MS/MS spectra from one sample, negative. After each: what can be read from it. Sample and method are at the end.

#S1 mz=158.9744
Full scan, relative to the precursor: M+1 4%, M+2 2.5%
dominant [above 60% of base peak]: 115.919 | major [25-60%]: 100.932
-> Reads as inorganic or metal-containing ion. RT 2.2 min. CE 21.5.

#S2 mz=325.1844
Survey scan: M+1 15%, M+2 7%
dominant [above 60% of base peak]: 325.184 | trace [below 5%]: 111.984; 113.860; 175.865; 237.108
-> Composition C18H29O3S-; not identified further. A better scan would help confirm this. RT 2.2 min. CE 21.5.

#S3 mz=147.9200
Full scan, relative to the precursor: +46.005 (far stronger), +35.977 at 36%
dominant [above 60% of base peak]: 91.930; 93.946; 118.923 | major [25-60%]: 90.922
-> Reads as inorganic or metal-containing ion. RT 2.2 min. CE 21.5.

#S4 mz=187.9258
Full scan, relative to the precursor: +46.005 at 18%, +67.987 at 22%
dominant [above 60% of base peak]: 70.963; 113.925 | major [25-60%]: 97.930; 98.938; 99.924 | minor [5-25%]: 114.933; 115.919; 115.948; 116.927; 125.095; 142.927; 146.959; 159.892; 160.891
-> Reads as inorganic or metal-containing ion. RT 2.2 min. CE 21.5.

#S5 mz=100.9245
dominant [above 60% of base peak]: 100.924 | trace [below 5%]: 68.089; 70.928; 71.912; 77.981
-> Reads as inorganic or metal-containing ion. The spectrum may be mixed. RT 2.2 min. CE 21.5.

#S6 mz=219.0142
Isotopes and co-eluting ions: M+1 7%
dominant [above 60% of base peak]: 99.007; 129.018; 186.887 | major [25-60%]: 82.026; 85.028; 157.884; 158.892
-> Tentative composition C7H7O8-. RT 2.2 min. CE 21.5.

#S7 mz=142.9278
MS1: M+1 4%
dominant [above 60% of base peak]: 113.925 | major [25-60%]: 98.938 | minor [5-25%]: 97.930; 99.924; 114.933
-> Reads as inorganic or metal-containing ion. RT 2.2 min. CE 21.5.

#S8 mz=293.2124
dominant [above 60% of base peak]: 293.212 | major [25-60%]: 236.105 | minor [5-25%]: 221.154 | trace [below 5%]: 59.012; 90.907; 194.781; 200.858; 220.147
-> Tentative composition C18H29O3-. This ion alone may not settle the call. The spectrum may be mixed. RT 2.2 min. CE 21.5.

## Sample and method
Organism: Solanum lycopersicum
Mass spectrometer: Thermo Q Exactive Plus Orbitrap
Study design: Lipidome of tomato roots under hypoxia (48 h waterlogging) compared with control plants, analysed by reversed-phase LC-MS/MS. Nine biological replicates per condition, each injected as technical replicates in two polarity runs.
Sample: material: roots; strain: Moneymaker; treatment: hypoxia (48 h waterlogging); method: C30 reversed phase, negative mode; extract: isopropanol/chloroform/methanol lipid extraction
Project: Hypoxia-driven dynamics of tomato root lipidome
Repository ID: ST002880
